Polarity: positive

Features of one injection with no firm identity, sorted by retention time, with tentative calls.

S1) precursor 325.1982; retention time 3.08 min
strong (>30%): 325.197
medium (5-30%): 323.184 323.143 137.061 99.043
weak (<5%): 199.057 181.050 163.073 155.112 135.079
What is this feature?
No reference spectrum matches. No confident formula.

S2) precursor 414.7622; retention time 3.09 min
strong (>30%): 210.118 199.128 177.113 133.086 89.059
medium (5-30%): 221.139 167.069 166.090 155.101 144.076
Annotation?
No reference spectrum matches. No confident formula. Small ions: 144.076 C5H10N3O2+, 133.086 C6H13O3+.

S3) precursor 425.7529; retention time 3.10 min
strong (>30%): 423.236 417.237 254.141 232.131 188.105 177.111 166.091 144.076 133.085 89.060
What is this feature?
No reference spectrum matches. No confident formula. Small ions: 144.076 C5H10N3O2+, 89.060 C4H9O2+.

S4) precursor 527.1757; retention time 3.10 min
strong (>30%): 181.050 [C9H9O4+]
medium (5-30%): 343.105 325.092 [C15H17O8+] 199.060 [C9H11O5+] 185.081 [C9H13O4+] 182.053
What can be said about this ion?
[M+H]+ of C24H30O13; a weak lead is COc1cc(C(=O)OCC2OC(Oc3cc(OC)c(OC)c(OC)c3)C(O)C(O)C2O)cc(OC)c1O or something close to it. Class: Tannins. (p = 0.53).
Chance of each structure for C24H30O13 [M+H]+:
COc1cc(C(=O)OCC2OC(Oc3cc(OC)c(OC)c(OC)c3)C(O)C(O)C2O)cc(OC)c1O 0.12
COc1cc(OC)c(OC2OC(COC(=O)c3cc(OC)c(O)c(OC)c3)C(O)C(O)C2O)c(OC)c1 (in silico) 0.04
none of these 0.84

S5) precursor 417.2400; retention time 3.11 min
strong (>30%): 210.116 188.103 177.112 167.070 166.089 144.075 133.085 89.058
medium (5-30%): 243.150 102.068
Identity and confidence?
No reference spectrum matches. No confident formula.

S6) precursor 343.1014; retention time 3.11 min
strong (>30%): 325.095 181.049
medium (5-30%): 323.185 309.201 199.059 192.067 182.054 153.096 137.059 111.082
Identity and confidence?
Ion formula probably C15H19O9+.

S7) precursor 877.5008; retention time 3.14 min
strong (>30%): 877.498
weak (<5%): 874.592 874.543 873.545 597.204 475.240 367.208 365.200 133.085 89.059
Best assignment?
Ion formula probably C38H78NaO20+. This ion alone may not settle the call.

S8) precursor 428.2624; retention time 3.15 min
strong (>30%): 177.113 155.099 133.086 [C6H13O3+] 89.058
medium (5-30%): 221.140 [C13H19NO2+•] 199.127 124.080 102.067 87.044 [C4H7O2+] 80.052
What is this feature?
Ion formula probably C22H38NO7+. This scan alone may not settle the call. (p = 0.81)

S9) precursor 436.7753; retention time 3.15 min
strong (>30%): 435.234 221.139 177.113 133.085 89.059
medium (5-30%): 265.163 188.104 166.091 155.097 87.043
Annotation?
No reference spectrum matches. No confident formula. Small ions: 89.059 C4H9O2+.

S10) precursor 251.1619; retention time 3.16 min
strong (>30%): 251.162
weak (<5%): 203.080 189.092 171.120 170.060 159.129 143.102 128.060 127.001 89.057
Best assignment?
Ion formula probably C13H24NaO3+. This scan alone may not settle the call.

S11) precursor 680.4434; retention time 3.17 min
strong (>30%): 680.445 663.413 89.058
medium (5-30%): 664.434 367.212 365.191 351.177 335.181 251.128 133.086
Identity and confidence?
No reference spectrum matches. No confident formula. Small ions: 133.086 C6H13O3+.

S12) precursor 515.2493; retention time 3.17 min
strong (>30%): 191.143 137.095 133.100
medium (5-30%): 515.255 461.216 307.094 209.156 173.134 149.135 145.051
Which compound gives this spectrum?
The ion is C25H39O11+. This scan alone may not settle the call.

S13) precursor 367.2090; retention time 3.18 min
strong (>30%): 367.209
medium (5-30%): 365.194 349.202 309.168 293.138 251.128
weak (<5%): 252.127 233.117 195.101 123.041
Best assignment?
The ion is C18H32NaO6+. This scan alone may not settle the call.

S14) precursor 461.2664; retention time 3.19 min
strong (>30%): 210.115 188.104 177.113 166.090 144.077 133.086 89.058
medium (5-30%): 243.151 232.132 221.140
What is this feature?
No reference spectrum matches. No confident formula. Small ions: 133.086 C6H13O3+.

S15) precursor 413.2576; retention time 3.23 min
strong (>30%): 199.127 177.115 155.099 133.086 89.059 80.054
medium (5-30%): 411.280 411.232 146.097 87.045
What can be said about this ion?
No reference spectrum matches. No confident formula. Small ions: 133.086 C6H13O3+, 89.059 C4H9O2+, 87.045 C4H7O2+.
